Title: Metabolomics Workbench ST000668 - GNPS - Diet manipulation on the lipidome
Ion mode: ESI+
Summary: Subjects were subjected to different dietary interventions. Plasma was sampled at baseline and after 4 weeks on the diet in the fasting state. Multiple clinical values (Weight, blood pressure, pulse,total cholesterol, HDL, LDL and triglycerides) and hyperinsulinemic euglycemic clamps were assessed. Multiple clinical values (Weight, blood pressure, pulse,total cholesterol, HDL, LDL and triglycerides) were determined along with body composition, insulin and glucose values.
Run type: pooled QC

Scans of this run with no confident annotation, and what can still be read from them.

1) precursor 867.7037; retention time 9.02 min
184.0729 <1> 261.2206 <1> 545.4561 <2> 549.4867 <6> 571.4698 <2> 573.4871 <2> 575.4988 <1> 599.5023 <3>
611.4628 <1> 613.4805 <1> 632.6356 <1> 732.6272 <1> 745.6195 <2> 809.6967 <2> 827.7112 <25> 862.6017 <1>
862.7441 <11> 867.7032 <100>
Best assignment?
Likely formula C53H96O7 ([M+Na]+, ion C53H96NaO7+). Another ion of the same compound would help confirm this. Estimated probability 0.87.

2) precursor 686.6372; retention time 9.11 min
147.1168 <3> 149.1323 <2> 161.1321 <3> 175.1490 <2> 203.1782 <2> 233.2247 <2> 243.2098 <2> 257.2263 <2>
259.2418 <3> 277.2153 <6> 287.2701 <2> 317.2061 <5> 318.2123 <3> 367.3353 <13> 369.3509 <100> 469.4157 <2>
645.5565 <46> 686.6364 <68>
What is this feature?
Likely the lipid Cer 43:1;O2 (C43H85NO3, [M+Na]+). Another ion of the same compound would help confirm this. Estimated probability 0.82.

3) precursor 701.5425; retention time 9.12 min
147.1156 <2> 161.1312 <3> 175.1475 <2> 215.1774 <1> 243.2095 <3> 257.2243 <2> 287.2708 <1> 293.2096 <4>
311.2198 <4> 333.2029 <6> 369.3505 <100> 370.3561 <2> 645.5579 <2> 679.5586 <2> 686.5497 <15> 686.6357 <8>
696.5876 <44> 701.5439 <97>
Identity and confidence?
Likely formula C45H74O4 ([M+Na]+, ion C45H74NaO4+). Another ion of the same compound would help confirm this. Estimated probability 0.81.

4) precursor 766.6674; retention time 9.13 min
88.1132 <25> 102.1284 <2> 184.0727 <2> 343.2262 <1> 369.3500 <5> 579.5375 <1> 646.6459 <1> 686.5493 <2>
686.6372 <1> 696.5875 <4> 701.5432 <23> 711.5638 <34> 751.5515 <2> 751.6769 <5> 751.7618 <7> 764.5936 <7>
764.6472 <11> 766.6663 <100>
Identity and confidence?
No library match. No formula scored well. Small ions: 102.1284 C6H16N+, 88.1132 C5H14N+.

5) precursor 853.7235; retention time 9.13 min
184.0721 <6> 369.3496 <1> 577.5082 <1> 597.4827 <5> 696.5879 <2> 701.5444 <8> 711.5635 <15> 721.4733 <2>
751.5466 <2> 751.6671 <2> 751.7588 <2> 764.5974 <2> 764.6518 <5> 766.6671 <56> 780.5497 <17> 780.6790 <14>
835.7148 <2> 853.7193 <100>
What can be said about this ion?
Tentative composition C55H97O6+.
Peaks: m/z 853.7193 precursor; m/z 597.4827 C39H65O4+

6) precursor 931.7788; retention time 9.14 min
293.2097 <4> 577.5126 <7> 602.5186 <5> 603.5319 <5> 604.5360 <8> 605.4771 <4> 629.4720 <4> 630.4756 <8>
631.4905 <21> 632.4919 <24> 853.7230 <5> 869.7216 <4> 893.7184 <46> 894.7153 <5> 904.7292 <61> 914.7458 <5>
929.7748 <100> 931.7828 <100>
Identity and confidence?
Tentative composition C57H104NO8+. The selected precursor is its M+1 isotope peak.

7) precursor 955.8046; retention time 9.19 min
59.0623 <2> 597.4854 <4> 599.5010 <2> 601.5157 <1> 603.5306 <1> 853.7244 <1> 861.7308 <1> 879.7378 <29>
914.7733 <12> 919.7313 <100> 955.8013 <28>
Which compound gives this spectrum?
The ion is C59H107N2O7+. Another ion of the same compound would help confirm this. Some main peaks are unassigned, so the spectrum may be mixed.

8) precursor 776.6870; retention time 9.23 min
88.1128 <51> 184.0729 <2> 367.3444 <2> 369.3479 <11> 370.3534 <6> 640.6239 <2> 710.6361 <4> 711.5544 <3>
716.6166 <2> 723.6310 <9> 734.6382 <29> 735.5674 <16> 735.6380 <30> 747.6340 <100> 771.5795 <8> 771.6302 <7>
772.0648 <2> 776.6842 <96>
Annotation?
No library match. No formula scored well. Precursor loses C3H6 to 734.6382. Small ions: 88.1128 C5H14N+.

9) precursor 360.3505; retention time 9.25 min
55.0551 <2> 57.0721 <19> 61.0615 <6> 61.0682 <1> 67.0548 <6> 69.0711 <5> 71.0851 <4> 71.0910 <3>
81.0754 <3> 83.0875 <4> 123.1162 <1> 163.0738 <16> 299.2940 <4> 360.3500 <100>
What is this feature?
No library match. No formula scored well. Small ions: 71.0851 C5H11+, 69.0711 C5H9+, 67.0548 C5H7+, 55.0551 C4H7+.

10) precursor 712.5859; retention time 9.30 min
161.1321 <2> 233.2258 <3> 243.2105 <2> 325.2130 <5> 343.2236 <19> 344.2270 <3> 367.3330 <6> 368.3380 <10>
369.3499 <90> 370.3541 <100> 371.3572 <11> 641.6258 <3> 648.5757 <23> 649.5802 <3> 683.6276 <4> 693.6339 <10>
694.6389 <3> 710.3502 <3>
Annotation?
Tentative composition C45H78NO5+. Estimated probability 0.55.
Peaks: m/z 648.5757 C44H74NO2+ (loss of CH2O2 + H2O); m/z 369.3499 C27H45+; m/z 367.3330 C27H43+; m/z 343.2236 C22H31O3+; m/z 325.2130 C22H29O2+
Possible structures for C45H77NO5 [M+H]+ (probability): CC=CCOC(=O)CC(CCCCCOC1CCC2(C)C(=CCC3C2CCC2(C)C(C(C)CCCC(C)C)CCC32)C1)OC(=O)CCCN(C)C 0.07; CC(=O)OCC=CCC(CCCCCOC1CCC2(C)C(=CCC3C2CCC2(C)C(C(C)CCCC(C)C)CCC32)C1)OC(=O)CCCN(C)C 0.07; something else 0.86

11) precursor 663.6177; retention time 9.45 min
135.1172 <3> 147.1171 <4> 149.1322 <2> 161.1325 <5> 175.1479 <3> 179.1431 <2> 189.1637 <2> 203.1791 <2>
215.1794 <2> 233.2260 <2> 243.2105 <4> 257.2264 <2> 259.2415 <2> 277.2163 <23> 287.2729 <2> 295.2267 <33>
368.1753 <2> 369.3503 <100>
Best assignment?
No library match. Formula candidates: C45H79N2O+ (score 0.08, explains 87%). Small ions: 161.1325 C12H17+.

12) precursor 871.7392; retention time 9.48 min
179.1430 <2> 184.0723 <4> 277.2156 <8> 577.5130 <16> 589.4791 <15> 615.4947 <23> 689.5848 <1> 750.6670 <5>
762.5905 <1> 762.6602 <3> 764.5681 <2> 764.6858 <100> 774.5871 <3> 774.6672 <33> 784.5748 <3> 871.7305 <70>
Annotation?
Tentative composition C55H99O7+. Another ion of the same compound would help confirm this. Estimated probability 0.57.
Peaks: m/z 871.7305 precursor; m/z 615.4947 C39H67O5+; m/z 589.4791 C37H65O5+; m/z 277.2156 C18H29O2+

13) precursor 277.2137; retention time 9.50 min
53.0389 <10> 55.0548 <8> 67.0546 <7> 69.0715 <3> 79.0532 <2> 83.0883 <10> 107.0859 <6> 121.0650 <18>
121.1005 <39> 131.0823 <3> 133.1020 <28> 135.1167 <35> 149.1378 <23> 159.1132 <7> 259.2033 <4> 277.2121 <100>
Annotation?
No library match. Formula candidates: C18H29O2+ (score 0.75, explains 72%). If C18H29O2+: peaks explained: 259.2033 C18H27O+, 135.1167 C10H15+, 133.1020 C10H13+, 121.1005 C9H13+, 121.0650 C8H9O+, 107.0859 C8H11+, 79.0532 C6H7+, 67.0546 C5H7+, 55.0548 C4H7+, 53.0389 C4H5+. Precursor loses H2O to 259.2033.

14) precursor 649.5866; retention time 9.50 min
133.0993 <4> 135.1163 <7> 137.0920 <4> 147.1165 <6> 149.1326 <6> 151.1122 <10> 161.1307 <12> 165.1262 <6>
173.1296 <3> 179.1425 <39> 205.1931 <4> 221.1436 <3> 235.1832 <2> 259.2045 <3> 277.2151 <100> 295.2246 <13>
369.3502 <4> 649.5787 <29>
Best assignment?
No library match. No formula scored well. Small ions: 149.1326 C11H17+, 147.1165 C11H15+, 135.1163 C10H15+.

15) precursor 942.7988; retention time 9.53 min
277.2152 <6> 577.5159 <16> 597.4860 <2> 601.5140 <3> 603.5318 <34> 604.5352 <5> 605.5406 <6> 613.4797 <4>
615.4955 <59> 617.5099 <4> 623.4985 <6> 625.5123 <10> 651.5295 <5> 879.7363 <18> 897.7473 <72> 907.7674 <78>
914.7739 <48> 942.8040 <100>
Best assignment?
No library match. No formula scored well. Precursor loses C2H4 to 914.7739, H2O + NH3 to 907.7674, C2H7N to 897.7473.

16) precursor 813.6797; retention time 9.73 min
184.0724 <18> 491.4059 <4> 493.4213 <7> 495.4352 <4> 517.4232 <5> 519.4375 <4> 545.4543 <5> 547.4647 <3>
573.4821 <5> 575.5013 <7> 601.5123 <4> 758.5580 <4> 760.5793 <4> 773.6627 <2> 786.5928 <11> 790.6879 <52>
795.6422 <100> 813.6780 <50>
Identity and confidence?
Likely formula C47H93N2O6P ([M+H]+, ion C47H94N2O6P+). A better scan would help confirm this. Estimated probability 0.89.
Peaks: m/z 813.6780 precursor; m/z 184.0724 C5H15NO4P+

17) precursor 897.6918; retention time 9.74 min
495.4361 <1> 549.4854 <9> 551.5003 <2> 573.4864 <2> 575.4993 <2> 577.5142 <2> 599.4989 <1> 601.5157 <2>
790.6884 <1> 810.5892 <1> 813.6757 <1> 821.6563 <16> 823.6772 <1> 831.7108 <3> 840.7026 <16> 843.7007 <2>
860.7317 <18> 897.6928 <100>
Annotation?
Tentative composition C57H94NaO6+. Likely class: Glycerolipids. A better scan would help confirm this. Estimated probability 0.89.
Peaks: m/z 897.6928 precursor; m/z 821.6563 C51H90NaO6+ (loss of C6H4)

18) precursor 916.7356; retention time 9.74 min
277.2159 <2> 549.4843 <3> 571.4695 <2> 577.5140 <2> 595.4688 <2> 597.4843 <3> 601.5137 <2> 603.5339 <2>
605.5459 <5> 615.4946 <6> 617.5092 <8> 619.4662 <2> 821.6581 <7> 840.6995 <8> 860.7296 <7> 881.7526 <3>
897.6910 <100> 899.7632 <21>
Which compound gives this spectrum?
The ion is C59H98NO6+. Some main peaks are unassigned, so the spectrum may be mixed.

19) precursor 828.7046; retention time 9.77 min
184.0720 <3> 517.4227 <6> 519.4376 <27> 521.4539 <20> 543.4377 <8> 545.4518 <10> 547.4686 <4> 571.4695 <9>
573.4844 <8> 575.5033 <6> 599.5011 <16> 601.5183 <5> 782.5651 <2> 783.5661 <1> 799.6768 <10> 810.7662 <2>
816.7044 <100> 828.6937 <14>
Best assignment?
Tentative composition C52H94NO6+. Likely class: Glycerolipids. Estimated probability 0.80.
Peaks: m/z 799.6768 C51H91O6+ (loss of CH3N); m/z 601.5183 C39H69O4+; m/z 599.5011 C39H67O4+; m/z 575.5033 C37H67O4+; m/z 573.4844 C37H65O4+; m/z 571.4695 C37H63O4+; m/z 545.4518 C35H61O4+; m/z 543.4377 C35H59O4+; m/z 521.4539 C33H61O4+; m/z 519.4376 C33H59O4+; m/z 517.4227 C33H57O4+

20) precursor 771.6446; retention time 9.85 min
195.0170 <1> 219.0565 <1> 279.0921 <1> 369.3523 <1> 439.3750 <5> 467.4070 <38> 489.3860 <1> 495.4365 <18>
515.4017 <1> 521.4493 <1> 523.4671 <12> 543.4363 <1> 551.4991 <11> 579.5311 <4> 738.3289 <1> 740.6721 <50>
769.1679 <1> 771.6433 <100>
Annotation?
Tentative composition C47H88NaO6+. Likely class: Glycerolipids. Another ion of the same compound would help confirm this. Estimated probability 0.82.

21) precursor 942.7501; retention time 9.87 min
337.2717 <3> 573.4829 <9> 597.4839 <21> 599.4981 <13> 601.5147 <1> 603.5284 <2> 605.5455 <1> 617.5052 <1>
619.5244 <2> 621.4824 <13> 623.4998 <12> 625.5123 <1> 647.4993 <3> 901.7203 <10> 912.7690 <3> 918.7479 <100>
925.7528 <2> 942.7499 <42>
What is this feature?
The ion is C61H100NO6+.

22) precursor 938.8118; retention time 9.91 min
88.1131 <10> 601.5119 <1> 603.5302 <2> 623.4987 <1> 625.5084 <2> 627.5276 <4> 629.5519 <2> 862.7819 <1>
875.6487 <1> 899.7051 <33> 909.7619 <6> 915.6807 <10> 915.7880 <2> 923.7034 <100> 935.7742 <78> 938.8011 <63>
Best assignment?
Tentative composition C60H108NO6+. A better scan would help confirm this. Some main peaks are unassigned, so the spectrum may be mixed.

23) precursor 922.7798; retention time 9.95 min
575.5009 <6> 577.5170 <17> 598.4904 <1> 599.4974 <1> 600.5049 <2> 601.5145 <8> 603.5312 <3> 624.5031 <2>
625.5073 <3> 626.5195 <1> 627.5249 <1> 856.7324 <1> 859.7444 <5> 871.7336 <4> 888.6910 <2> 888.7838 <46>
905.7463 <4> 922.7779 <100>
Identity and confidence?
The ion is C59H104NO6+.

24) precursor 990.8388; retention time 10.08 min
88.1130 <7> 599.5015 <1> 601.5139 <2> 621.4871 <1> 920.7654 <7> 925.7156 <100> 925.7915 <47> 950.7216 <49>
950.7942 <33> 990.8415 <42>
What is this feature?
Tentative composition C64H112NO6+. A better scan would help confirm this. Some main peaks are unassigned, so the spectrum may be mixed.

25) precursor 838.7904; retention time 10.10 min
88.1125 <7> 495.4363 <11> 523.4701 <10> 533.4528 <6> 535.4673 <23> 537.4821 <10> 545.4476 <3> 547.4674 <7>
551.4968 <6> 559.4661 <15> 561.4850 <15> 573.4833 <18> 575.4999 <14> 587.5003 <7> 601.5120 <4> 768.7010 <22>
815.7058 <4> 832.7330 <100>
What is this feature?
Tentative composition C52H104NO6+. A better scan would help confirm this. Some main peaks are unassigned, so the spectrum may be mixed.
